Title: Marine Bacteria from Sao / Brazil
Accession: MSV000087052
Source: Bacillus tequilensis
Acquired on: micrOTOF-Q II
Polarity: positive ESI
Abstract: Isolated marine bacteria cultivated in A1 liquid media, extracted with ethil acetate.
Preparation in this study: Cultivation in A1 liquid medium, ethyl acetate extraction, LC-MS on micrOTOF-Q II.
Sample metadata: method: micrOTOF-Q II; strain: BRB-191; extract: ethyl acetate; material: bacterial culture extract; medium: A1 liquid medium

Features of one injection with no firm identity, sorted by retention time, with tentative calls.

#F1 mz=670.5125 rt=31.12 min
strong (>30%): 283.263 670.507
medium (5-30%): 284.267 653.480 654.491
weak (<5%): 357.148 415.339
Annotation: Tentatively CCCCCCCCCCCCCCCC(=O)OCCOCCOCCOCCOCCOCCOCCOCCOCCO or a related isomer (C34H68O11, [M+NH4]+).
Assigned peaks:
283.263 C18H35O2+
653.480 C34H69O11+
670.507 C34H72NO11+ (precursor)
Ranked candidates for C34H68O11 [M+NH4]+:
CCCCCCCCCCCCCCCC(=O)OCCOCCOCCOCCOCCOCCOCCOCCOCCO: 0.69
something else: 0.31

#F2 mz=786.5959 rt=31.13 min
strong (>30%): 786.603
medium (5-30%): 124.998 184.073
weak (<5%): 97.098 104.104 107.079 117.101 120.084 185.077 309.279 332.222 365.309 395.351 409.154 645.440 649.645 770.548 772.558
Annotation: Best ion formula, uncertain: C44H85NO8P+.
Assigned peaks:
124.998 C2H6O4P+
184.073 C5H15NO4P+
309.279 C20H37O2+
332.222 C20H30NO3+
395.351 C25H47O3+
645.440 C35H66O8P+
649.645 C43H85O3+
786.603 C44H85NO8P+ (precursor)

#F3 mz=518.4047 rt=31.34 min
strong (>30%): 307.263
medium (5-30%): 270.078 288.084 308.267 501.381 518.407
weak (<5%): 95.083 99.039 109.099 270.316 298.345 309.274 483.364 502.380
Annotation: C28H56NO7+; most likely C28H52O7 as [M+NH4]+. No structure assigned. Some main peaks are unassigned, so the spectrum may be mixed.

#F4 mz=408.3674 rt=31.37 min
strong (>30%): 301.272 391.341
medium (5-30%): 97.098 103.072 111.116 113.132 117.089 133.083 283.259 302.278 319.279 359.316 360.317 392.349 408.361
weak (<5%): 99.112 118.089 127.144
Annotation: C22H50NO5+; most likely C22H46O5 as [M+NH4]+. No structure assigned. Some main peaks are unassigned, so the spectrum may be mixed.

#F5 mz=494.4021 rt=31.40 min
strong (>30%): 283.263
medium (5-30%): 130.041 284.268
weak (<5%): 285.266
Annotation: Composition C26H56NO7+; not identified further. Some main peaks are unassigned, so the spectrum may be mixed.

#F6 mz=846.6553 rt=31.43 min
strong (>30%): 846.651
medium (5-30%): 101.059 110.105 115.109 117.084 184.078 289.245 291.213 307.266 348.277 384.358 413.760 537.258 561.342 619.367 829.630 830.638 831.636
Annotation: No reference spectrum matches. Formula: undetermined. Losses from the precursor: NH3 to 829.630.

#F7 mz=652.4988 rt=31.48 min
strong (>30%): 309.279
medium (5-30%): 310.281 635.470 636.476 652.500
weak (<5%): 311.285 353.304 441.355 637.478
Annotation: Tentatively CCCCCCCCC=CCCCCCCCC(=O)OCCOCCOCCOCCOCCOCCOCCOCCO or a related isomer (C34H66O10, [M+NH4]+).
Assigned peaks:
309.279 C20H37O2+
635.470 C34H67O10+
652.500 C34H70NO10+ (precursor)
Ranked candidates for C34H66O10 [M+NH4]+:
CCCCCCCCC=CCCCCCCCC(=O)OCCOCCOCCOCCOCCOCCOCCOCCO: 0.61
something else: 0.39

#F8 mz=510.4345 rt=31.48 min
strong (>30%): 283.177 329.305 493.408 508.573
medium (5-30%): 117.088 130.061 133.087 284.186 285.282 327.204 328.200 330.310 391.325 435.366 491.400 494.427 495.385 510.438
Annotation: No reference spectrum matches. Formula: undetermined. Losses from the precursor: NH3 to 493.408.

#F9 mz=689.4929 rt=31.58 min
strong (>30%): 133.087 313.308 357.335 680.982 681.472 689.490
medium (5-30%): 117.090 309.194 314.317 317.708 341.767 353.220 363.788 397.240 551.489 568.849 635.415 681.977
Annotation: Best ion formula, uncertain: C36H74KO9+.

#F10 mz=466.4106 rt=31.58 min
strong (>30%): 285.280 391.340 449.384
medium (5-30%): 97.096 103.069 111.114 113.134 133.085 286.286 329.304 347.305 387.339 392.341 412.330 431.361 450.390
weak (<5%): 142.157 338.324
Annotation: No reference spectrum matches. Formula: undetermined. Losses from the precursor: NH3 to 449.384.

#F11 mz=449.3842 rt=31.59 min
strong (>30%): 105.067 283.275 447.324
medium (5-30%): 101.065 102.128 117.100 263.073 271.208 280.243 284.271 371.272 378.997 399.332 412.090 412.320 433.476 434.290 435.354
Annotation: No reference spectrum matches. Formula: undetermined. Low-mass fragments fit 117.100 C5H13N2O+, 102.128 C6H16N+.

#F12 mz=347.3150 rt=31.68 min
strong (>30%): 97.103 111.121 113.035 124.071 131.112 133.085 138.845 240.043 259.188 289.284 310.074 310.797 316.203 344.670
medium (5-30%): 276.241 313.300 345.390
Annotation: Composition C20H43O4+; not identified further. Another ion of the same compound would help confirm this. Some main peaks are unassigned, so the spectrum may be mixed.

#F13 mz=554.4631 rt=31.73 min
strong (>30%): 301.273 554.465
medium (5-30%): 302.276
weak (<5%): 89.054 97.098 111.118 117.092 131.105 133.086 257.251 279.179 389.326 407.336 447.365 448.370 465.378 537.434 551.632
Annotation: C29H64NO8+; most likely C29H60O8 as [M+NH4]+. No structure assigned.
Assigned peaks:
111.118 C8H15+
117.092 C6H13O2+
131.105 C7H15O2+
279.179 C13H27O6+
301.273 C18H37O3+
407.336 C22H47O6+
537.434 C29H61O8+
554.465 C29H64NO8+ (precursor)

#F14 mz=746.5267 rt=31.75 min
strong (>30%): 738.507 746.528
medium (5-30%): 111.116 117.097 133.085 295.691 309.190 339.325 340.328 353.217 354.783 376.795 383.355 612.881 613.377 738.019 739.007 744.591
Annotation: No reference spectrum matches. Formula: undetermined. Low-mass fragments fit 111.116 C8H15+.

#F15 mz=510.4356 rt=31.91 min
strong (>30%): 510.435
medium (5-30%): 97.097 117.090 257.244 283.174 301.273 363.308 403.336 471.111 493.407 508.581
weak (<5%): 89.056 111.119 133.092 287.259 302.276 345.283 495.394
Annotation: Best ion formula, uncertain: C27H60NO7+. A better scan would help confirm this.

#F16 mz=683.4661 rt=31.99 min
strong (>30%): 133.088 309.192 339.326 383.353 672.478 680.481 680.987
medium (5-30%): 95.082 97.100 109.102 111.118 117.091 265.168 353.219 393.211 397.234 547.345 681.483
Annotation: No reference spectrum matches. Formula: undetermined. Low-mass fragments fit 109.102 C8H13+, 97.100 C7H13+.

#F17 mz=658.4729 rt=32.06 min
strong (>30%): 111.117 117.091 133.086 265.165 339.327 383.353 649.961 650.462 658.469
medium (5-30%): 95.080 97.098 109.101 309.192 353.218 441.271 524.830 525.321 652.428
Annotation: Best ion formula, uncertain: C32H68NO12+.
Assigned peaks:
109.101 C8H13+
111.117 C8H15+
117.091 C6H13O2+
133.086 C6H13O3+
339.327 C22H43O2+
441.271 C20H41O10+
658.469 C32H68NO12+ (precursor)

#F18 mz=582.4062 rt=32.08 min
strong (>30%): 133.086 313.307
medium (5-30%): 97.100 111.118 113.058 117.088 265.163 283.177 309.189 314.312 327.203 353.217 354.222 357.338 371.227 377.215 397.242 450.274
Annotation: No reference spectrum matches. Formula: undetermined. Low-mass fragments fit 111.118 C8H15+, 97.100 C7H13+.

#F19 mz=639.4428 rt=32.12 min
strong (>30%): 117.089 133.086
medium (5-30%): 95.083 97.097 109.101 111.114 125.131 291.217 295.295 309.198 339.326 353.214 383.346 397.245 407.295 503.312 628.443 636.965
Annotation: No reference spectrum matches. Formula: undetermined. Low-mass fragments fit 125.131 C9H17+, 109.101 C8H13+.

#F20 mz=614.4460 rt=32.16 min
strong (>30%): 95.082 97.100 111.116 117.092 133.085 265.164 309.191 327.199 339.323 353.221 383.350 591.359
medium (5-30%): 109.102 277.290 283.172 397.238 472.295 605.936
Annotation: Best ion formula, uncertain: C30H64NO11+.
Assigned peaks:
97.100 C7H13+
109.102 C8H13+
111.116 C8H15+
117.092 C6H13O2+
133.085 C6H13O3+
265.164 C12H25O6+
277.290 C20H37+
283.172 C12H27O7+
309.191 C14H29O7+
327.199 C14H31O8+
397.238 C18H37O9+

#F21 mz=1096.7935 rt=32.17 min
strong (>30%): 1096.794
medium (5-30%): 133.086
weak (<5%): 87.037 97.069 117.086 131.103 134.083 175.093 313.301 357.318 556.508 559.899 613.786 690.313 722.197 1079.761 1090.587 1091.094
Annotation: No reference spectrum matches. Formula: undetermined. Losses from the precursor: NH3 to 1079.761.

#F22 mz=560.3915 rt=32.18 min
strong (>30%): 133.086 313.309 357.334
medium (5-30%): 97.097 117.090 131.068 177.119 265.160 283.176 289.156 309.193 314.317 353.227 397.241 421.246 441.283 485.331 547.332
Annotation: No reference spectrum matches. Ranked ion formulas (unconfirmed): C28H54N3O8+ (83% of fragment height).

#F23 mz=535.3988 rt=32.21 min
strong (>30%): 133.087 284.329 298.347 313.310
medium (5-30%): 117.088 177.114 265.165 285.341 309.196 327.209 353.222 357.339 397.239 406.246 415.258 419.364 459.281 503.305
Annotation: Best ion formula, uncertain: C32H55O6+. Some main peaks are unassigned, so the spectrum may be mixed.

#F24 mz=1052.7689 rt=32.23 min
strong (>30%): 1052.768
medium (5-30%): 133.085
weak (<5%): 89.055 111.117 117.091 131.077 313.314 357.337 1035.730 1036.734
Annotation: Best ion formula, uncertain: C52H110NO19+.
Assigned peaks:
111.117 C8H15+
117.091 C6H13O2+
133.085 C6H13O3+
1035.730 C52H107O19+
1036.734 C51H106NO19+
1052.768 C52H110NO19+ (precursor)

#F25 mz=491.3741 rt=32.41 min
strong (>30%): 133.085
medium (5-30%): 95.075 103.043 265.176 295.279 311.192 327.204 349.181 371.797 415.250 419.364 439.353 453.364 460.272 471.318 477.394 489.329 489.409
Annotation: Best ion formula, uncertain: C30H51O5+. Some main peaks are unassigned, so the spectrum may be mixed.
